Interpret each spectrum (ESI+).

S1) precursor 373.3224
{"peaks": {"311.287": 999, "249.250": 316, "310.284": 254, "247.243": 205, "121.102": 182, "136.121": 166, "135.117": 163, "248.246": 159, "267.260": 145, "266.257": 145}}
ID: Low-mass fragments fit 135.117 C10H15+, 121.102 C9H13+. Formula: undetermined. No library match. tR 10.9 min.

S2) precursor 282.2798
{"peaks": {"282.280": [999, "precursor"], "265.254": [180, "C18H33O+"], "247.243": [164, "C18H31+"], "97.101": [48, "C7H13+"], "111.117": [41, "C8H15+"], "114.092": [39, "C6H12NO+"], "128.107": [39, "C7H14NO+"], "135.117": [35, "C10H15+"], "149.133": [31, "C11H17+"], "142.123": [31, "C8H16NO+"]}}
ID: A weak lead: FA 18:1 amide, C18H35NO, [M+H]+. Estimated probability 0.61. tR 11.8 min.

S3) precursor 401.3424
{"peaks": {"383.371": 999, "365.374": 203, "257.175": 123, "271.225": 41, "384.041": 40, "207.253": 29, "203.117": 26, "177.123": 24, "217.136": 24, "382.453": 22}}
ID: The ion is C27H45O2+. This scan alone may not settle the call. Some main peaks are unassigned, so the spectrum may be mixed. tR 11.7 min.

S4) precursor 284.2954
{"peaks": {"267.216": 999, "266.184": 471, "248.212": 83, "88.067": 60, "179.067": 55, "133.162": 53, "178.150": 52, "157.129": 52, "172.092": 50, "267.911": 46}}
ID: Tentative composition C18H38NO+. Some main peaks are unassigned, so the spectrum may be mixed. tR 11.5 min.

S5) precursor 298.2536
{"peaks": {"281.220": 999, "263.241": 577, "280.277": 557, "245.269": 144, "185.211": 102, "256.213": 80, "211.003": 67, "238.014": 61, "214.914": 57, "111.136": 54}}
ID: Tentative composition C21H32N+. This scan alone may not settle the call. Some main peaks are unassigned, so the spectrum may be mixed. tR 11.5 min.

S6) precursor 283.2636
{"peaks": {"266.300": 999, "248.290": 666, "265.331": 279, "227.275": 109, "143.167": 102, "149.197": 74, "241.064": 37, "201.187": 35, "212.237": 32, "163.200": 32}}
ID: Tentative composition C18H35O2+. Some main peaks are unassigned, so the spectrum may be mixed. tR 10.3 min.

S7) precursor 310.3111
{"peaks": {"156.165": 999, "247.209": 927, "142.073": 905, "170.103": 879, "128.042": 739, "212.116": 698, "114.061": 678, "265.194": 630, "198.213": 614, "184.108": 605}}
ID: The ion is C20H40NO+. This scan alone may not settle the call. Some main peaks are unassigned, so the spectrum may be mixed. tR 11.4 min.

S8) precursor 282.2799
{"peaks": {"282.280": [999, "precursor"], "265.254": [216, "C18H33O+"], "247.243": [215, "C18H31+"], "97.101": [100, "C7H13+"], "128.107": [70, "C7H14NO+"], "114.092": [69, "C6H12NO+"], "111.117": [68, "C8H15+"], "135.117": [65, "C10H15+"], "95.086": [57, "C7H11+"], "149.133": [56, "C11H17+"]}}
ID: A weak lead: FA 18:1 amide, C18H35NO, [M+H]+. Estimated probability 0.61. tR 11.1 min.

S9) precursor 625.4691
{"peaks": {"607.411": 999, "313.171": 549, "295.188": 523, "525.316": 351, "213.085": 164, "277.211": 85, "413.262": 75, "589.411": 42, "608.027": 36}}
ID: Tentative composition C36H65O8+. Another ion of the same compound would help confirm this. Some main peaks are unassigned, so the spectrum may be mixed. tR 11.5 min.

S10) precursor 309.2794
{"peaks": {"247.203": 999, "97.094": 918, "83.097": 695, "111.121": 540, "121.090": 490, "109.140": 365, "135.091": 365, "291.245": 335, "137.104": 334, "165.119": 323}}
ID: Tentative composition C20H37O2+. Some main peaks are unassigned, so the spectrum may be mixed. tR 10.8 min.

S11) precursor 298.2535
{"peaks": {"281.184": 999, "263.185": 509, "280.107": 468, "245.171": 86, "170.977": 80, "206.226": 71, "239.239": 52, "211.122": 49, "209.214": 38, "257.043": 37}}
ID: Tentative composition C21H32N+. This scan alone may not settle the call. Some main peaks are unassigned, so the spectrum may be mixed. tR 11.0 min.

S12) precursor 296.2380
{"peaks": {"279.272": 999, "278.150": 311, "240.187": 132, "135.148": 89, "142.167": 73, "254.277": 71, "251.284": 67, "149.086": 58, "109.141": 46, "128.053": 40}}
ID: Tentative composition C21H30N+. This scan alone may not settle the call. Some main peaks are unassigned, so the spectrum may be mixed. tR 10.4 min.

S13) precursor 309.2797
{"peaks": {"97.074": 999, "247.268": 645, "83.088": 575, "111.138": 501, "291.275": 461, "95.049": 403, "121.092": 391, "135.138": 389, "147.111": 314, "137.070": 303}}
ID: Tentative composition C20H37O2+. Some main peaks are unassigned, so the spectrum may be mixed. tR 11.2 min.

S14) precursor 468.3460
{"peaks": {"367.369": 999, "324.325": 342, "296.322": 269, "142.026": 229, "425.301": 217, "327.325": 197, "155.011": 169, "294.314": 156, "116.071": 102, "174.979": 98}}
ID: Tentative composition C23H51NO6P+. tR 10.7 min.

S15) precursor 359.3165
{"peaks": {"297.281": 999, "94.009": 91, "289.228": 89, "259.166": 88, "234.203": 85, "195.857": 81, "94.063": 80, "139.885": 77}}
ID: Tentative composition C21H43O4+. tR 11.7 min.

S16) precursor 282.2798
{"peaks": {"282.280": [999, "precursor"], "265.253": [179, "C18H33O+"], "247.243": [160, "C18H31+"], "114.092": [49, "C6H12NO+"], "97.101": [45, "C7H13+"], "128.107": [43, "C7H14NO+"], "135.117": [39, "C10H15+"], "111.117": [39, "C8H15+"], "149.133": [32, "C11H17+"], "95.086": [29, "C7H11+"]}}
ID: A weak lead: FA 18:1 amide, C18H35NO, [M+H]+. Estimated probability 0.55. tR 11.4 min.

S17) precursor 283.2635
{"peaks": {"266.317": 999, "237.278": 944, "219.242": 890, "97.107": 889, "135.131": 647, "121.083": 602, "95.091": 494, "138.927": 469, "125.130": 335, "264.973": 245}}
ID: Tentative composition C18H35O2+. This scan alone may not settle the call. Some main peaks are unassigned, so the spectrum may be mixed. tR 10.6 min.

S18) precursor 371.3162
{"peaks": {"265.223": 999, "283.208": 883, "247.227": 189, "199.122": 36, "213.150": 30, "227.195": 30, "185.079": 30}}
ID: The ion is C22H43O4+. This scan alone may not settle the call. Some main peaks are unassigned, so the spectrum may be mixed. tR 10.8 min.

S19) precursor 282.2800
{"peaks": {"282.280": [999, "precursor"], "265.253": [194, "C18H33O+"], "247.243": [162, "C18H31+"], "97.101": [47, "C7H13+"], "114.092": [39, "C6H12NO+"], "135.117": [38, "C10H15+"], "111.117": [36, "C8H15+"], "128.107": [34, "C7H14NO+"], "149.133": [31, "C11H17+"], "95.086": [30, "C7H11+"]}}
ID: A weak lead: FA 18:1 amide, C18H35NO, [M+H]+. Estimated probability 0.55. tR 11.3 min.

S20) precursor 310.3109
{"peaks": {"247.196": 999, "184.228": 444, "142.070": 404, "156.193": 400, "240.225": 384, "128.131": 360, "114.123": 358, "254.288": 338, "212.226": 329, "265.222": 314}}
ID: Tentative composition C20H40NO+. Some main peaks are unassigned, so the spectrum may be mixed. tR 11.5 min.

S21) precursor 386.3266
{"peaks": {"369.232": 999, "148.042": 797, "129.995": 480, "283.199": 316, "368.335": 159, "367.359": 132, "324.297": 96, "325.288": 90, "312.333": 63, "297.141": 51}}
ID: Tentative composition C22H44NO4+. Some main peaks are unassigned, so the spectrum may be mixed. tR 10.2 min.

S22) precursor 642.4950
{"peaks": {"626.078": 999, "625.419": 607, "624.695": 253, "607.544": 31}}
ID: The ion is C36H68NO8+. This scan alone may not settle the call. Some main peaks are unassigned, so the spectrum may be mixed. tR 11.4 min.

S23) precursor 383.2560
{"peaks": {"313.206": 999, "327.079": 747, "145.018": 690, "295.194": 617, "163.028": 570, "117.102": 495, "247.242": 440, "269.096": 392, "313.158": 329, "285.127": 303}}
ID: Low-mass fragments fit 117.102 C5H13N2O+. Formula: undetermined. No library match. tR 10.7 min.

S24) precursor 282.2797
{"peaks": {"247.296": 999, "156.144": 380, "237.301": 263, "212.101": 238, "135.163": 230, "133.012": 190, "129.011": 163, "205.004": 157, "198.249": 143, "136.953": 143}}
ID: Tentative composition C18H36NO+. Some main peaks are unassigned, so the spectrum may be mixed. tR 10.6 min.

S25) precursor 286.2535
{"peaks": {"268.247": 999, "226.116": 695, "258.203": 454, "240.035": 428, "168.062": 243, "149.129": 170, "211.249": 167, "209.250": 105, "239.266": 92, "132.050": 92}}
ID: Tentative composition C20H32N+. Possibly formed in the source. Some main peaks are unassigned, so the spectrum may be mixed. tR 11.6 min.

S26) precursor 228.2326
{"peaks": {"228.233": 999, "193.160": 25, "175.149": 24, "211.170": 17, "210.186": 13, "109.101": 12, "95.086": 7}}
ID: Tentative composition C14H30NO+. This scan alone may not settle the call. tR 10.5 min.

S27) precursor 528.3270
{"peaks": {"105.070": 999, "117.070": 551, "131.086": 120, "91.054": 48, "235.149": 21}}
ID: Formula candidates: C38H42NO+ (score 0.75, explains 100%). The first would be C38H41NO as [M+H]+. If C38H42NO+: main product ions: 131.086 C10H11+, 117.070 C9H9+, 105.070 C8H9+, 91.054 C7H7+. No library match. tR 11.7 min.

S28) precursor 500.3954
{"peaks": {"290.197": [999, "C14H28NO5+"], "184.134": [688, "C10H18NO2+"], "255.233": [603, "C16H31O2+"], "102.055": [63, "C4H8NO2+"], "208.119": 37}}
ID: Tentative composition C28H54NO6+. Estimated probability 0.85. tR 10.1 min.

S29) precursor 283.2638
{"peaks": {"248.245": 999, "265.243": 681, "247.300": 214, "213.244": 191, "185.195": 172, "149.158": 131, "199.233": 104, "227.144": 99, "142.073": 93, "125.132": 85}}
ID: Tentative composition C18H35O2+. This scan alone may not settle the call. Some main peaks are unassigned, so the spectrum may be mixed. tR 10.8 min.

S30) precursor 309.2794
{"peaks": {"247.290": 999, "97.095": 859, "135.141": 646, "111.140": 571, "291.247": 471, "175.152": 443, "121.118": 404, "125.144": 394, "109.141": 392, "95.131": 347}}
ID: Tentative composition C20H37O2+. Some main peaks are unassigned, so the spectrum may be mixed. tR 11.0 min.

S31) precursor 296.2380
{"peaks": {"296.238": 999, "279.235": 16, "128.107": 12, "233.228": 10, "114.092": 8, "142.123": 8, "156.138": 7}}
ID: Tentative composition C21H30N+. This scan alone may not settle the call. tR 10.4 min.

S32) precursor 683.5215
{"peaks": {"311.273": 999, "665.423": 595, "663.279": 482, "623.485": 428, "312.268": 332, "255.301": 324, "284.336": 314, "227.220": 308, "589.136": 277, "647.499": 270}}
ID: The ion is C38H71N2O8+. Another ion of the same compound would help confirm this. tR 11.4 min.

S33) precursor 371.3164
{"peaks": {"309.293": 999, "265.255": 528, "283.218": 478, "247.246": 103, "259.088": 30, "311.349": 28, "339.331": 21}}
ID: The ion is C22H43O4+. This scan alone may not settle the call. Some main peaks are unassigned, so the spectrum may be mixed. tR 11.1 min.

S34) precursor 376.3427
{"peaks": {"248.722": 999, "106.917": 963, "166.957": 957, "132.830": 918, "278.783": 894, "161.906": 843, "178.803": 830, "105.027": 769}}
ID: Tentative composition C21H46NO4+. This scan alone may not settle the call. tR 11.8 min.

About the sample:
Source: Homo sapiens
MS platform: LTQ Orbitrap Velos
Strain: HEK293T-ACE2
Treatment: mock infection
Material: cells
Project: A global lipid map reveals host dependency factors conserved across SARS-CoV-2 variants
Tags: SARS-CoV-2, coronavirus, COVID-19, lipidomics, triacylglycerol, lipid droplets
